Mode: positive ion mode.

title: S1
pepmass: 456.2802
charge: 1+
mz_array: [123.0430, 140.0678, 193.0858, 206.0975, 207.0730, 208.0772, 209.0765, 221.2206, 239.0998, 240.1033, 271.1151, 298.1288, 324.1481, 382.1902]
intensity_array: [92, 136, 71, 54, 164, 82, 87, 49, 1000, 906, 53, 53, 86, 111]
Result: Ion formula probably C21H38N5O6+. The call may need more than this one scan. (p = 0.54). RT 3.3 min.
Assigned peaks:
193.0858: C11H13O3+
206.0975: C15H12N+
207.0730: C5H11N4O5+
209.0765: C6H13N2O6+
239.0998: C6H15N4O6+
240.1033: C15H14NO2+
298.1288: C14H20NO6+

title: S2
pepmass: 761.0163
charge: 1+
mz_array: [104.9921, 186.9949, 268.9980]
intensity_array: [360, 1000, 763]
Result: Likely salt cluster ion: C18H27O18Na10+. (p = 0.85). RT 3.3 min.

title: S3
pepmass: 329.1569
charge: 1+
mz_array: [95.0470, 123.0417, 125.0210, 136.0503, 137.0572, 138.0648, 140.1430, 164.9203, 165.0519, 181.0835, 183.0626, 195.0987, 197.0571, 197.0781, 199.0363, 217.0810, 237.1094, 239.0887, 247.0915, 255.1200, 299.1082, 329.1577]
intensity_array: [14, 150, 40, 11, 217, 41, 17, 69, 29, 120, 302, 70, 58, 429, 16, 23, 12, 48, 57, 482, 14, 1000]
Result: Likely formula C14H26O7 ([M+Na]+, ion C14H26NaO7+). (p = 0.72). RT 3.4 min.
Assigned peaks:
123.0417: C5H8NaO2+
125.0210: C4H6NaO3+
137.0572: C6H10NaO2+
165.0519: C7H10NaO3+
181.0835: C8H14NaO3+
183.0626: C7H12NaO4+
195.0987: C9H16NaO3+
197.0781: C8H14NaO4+
239.0887: C10H16NaO5+ (C4H10O2 lost)
255.1200: C11H20NaO5+ (C3H6O2 lost)
329.1577: C14H26NaO7+ (precursor)

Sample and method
Organism or sample type: Homo sapiens
MS platform: LTQ Orbitrap Velos
Preparation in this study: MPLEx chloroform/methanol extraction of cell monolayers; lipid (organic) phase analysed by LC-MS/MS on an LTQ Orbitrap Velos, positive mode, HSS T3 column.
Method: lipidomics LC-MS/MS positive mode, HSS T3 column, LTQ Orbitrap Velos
Treatment: icMERS-CoV infection
Material: primary human airway epithelial cells
Time: 36 h
Project: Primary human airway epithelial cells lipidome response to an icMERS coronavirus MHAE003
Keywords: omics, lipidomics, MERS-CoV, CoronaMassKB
